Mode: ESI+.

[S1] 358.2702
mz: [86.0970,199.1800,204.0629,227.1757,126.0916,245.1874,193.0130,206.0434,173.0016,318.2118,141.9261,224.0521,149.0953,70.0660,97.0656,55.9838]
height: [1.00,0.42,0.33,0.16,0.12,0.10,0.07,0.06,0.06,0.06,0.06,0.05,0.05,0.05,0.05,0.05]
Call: C18H36N3O4+; most likely C18H35N3O4 as [M+H]+. No structure assigned. Estimated probability 0.94. RT = 190 s.
Peak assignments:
m/z 70.0660 C4H8N+
m/z 86.0970 C5H12N+
m/z 97.0656 C6H9O+
m/z 126.0916 C7H12NO+
m/z 199.1800 C11H23N2O+
m/z 227.1757 C12H23N2O2+
Chance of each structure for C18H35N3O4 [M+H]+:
Leu-leu-leu, CC(C)CC(N)C(=O)NC(CC(C)C)C(=O)NC(CC(C)C)C(=O)O 0.15
Ile-Ile-Ile, CCC(C)C(N)C(=O)NC(C(=O)NC(C(=O)O)C(C)CC)C(C)CC 0.04
none of these 0.81

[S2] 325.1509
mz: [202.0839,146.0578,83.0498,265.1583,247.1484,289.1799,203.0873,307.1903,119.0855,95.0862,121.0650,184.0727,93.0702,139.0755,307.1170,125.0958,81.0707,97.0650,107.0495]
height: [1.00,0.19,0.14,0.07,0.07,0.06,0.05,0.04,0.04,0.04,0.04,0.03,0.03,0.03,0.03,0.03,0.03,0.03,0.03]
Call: Tentative composition C17H22N2NaO3+. A better scan would help confirm this. Estimated probability 0.68. RT = 190 s.
Peak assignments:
m/z 83.0498 C5H7O+
m/z 146.0578 C7H9NNaO+
m/z 202.0839 C10H13NNaO2+

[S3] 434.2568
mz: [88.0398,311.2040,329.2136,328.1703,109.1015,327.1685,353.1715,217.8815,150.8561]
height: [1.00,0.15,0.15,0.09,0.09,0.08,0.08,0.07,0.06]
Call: By mass alone: 109.1015 C8H13+, 88.0398 C3H6NO2+. Tentative formulas, best first: C21H40NO6S+, score 0.23. RT = 187 s

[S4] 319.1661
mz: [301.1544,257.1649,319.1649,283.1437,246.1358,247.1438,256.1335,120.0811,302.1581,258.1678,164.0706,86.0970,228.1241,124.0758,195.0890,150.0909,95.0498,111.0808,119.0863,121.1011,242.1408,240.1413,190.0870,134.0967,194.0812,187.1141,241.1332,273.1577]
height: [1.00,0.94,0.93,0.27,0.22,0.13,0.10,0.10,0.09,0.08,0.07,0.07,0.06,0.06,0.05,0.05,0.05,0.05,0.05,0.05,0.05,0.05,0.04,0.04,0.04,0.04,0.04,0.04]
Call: C17H23N2O4+; most likely C17H22N2O4 as [M+H]+. No structure assigned. Estimated probability 0.89. RT = 187 s.
Peak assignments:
m/z 86.0970 C5H12N+
m/z 95.0498 C6H7O+
m/z 111.0808 C7H11O+
m/z 119.0863 C9H11+
m/z 120.0811 C8H10N+
m/z 121.1011 C9H13+
m/z 124.0758 C7H10NO+
m/z 134.0967 C9H12N+
m/z 150.0909 C9H12NO+
m/z 164.0706 C9H10NO2+
m/z 190.0870 C11H12NO2+
m/z 194.0812 C10H12NO3+
m/z 228.1241 C11H18NO4+
m/z 241.1332 C15H17N2O+
m/z 246.1358 C14H18N2O2+•
m/z 247.1438 C14H19N2O2+
m/z 256.1335 C16H18NO2+
m/z 257.1649 C16H21N2O+
m/z 283.1437 C17H19N2O2+
m/z 301.1544 C17H21N2O3+
m/z 319.1649 C17H23N2O4+ precursor

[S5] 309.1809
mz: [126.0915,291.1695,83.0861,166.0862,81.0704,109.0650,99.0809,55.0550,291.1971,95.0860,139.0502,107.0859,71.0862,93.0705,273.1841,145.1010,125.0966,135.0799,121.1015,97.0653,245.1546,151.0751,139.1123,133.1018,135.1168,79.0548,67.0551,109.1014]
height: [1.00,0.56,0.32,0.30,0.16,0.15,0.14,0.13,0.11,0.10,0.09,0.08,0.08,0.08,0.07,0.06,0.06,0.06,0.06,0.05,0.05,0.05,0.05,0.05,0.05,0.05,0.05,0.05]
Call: By mass alone: 145.1010 C11H13+, 139.1123 C9H15O+, 139.0502 C6H7N2O2+, 135.1168 C10H15+, 133.1018 C10H13+, 126.0915 C7H12NO+, 125.0966 C8H13O+, 121.1015 C9H13+, 109.0650 C7H9O+, 107.0859 C8H11+, 99.0809 C6H11O+, 97.0653 C6H9O+, 95.0860 C7H11+, 93.0705 C7H9+, 83.0861 C6H11+, 81.0704 C6H9+, 79.0548 C6H7+. RT = 189 s

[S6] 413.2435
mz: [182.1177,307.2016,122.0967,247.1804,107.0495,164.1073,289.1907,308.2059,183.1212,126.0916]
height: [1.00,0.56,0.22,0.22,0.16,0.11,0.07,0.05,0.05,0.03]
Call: Tentative composition C24H33N2O4+. Estimated probability 0.79. RT = 189 s.
Peak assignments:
m/z 107.0495 C7H7O+
m/z 122.0967 C8H12N+
m/z 164.1073 C10H14NO+
m/z 182.1177 C10H16NO2+
m/z 247.1804 C15H23N2O+
m/z 289.1907 C17H25N2O2+
m/z 307.2016 C17H27N2O3+

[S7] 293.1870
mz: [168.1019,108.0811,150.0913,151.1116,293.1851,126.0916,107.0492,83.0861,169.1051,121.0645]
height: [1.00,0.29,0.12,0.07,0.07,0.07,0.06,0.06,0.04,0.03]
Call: Composition C19H26NaO+; not identified further. This ion alone may not settle the call. Much of the strong signal is not assigned to this ion. RT = 188 s

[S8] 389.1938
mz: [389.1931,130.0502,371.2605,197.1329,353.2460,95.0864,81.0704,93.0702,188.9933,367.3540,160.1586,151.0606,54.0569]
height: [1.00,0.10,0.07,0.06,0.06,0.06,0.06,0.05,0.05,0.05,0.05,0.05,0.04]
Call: Tentative composition C20H30NaO6+. A better scan would help confirm this. RT = 189 s

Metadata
Source: Rattus norvegicus
Acquired on: Q Exactive
Preparation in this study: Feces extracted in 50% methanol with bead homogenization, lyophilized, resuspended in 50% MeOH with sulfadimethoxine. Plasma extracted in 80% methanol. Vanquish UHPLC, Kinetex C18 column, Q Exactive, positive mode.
Sample: treatment: control diet; material: feces; extract: methanol-water methanol-water (1:1); time: time point 2; strain: Sprague Dawley; method: C18 reverse phase, positive mode, Q Exactive; latitude and longitude as deposited: 42.06 N, 87.67 W
Study: ONR Primary - Stool and Plasma
Accession: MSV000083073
